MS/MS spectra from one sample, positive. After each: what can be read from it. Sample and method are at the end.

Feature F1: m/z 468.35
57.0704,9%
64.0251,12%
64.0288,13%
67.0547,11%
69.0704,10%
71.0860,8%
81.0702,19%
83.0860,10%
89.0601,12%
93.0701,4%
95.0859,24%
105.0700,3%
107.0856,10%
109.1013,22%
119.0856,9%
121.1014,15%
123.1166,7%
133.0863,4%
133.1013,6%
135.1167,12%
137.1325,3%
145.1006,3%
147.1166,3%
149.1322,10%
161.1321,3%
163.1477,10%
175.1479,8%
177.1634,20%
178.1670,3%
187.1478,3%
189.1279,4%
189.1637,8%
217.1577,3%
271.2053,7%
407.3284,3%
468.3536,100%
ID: Low-mass fragments fit 161.1321 C12H17+, 149.1322 C11H17+, 147.1166 C11H15+, 137.1325 C10H17+, 123.1166 C9H15+, 119.0856 C9H11+, 109.1013 C8H13+, 107.0856 C8H11+, 105.0700 C8H9+, 95.0859 C7H11+, 93.0701 C7H9+, 89.0601 C4H9O2+, 83.0860 C6H11+, 81.0702 C6H9+, 71.0860 C5H11+, 69.0704 C5H9+, 67.0547 C5H7+, 57.0704 C4H9+. tR 8.4 min.

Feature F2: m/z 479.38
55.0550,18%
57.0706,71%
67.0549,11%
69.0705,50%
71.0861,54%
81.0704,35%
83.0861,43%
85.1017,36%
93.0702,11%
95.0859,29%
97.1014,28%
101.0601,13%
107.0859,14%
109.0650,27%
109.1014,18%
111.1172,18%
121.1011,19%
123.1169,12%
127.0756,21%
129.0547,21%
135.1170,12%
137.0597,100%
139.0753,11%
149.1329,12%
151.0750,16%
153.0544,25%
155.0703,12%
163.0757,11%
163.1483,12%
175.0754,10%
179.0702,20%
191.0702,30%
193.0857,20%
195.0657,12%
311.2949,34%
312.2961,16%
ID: Low-mass fragments fit 163.1483 C12H19+, 155.0703 C8H11O3+, 149.1329 C11H17+, 129.0547 C6H9O3+, 127.0756 C7H11O2+, 123.1169 C9H15+, 111.1172 C8H15+, 109.1014 C8H13+, 109.0650 C7H9O+, 107.0859 C8H11+, 101.0601 C5H9O2+, 97.1014 C7H13+, 95.0859 C7H11+, 93.0702 C7H9+, 85.1017 C6H13+, 83.0861 C6H11+, 81.0704 C6H9+, 71.0861 C5H11+, 69.0705 C5H9+, 67.0549 C5H7+, 57.0706 C4H9+, 55.0550 C4H7+. tR 8.5 min.

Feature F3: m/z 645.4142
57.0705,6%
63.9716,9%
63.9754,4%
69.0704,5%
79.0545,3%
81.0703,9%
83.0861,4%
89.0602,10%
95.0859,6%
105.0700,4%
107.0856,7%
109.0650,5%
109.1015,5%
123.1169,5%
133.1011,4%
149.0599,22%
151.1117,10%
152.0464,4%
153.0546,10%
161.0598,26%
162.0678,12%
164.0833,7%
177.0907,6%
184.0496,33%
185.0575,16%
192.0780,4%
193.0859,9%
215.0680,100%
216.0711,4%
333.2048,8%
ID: Low-mass fragments fit 107.0856 C8H11+, 95.0859 C7H11+, 89.0602 C4H9O2+, 81.0703 C6H9+, 57.0705 C4H9+. tR 8.6 min.

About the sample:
Organism: Euphorbiaceae
MS platform: Q-Exactive Plus
Preparation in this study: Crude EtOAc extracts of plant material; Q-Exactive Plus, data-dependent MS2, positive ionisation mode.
This injection: method: Q-Exactive Plus, ddMS2, positive mode; setting: New Caledonia; extract: ethyl acetate; material: plant crude extract
Title: New Caledonian Euphorbiaceae part1
